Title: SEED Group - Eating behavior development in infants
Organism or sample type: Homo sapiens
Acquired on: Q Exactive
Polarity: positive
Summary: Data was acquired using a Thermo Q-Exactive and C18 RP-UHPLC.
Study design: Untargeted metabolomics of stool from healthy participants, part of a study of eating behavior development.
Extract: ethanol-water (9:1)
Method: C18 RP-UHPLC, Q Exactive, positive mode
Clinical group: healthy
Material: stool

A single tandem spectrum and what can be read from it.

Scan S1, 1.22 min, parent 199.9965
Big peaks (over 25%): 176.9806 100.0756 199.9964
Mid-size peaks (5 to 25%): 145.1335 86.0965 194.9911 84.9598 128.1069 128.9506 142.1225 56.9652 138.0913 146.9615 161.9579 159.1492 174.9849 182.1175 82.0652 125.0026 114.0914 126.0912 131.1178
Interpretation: Reads as iron adduct ion (FeC2H9N4O2Na+). This scan alone may not settle the call. Estimated probability 0.92.
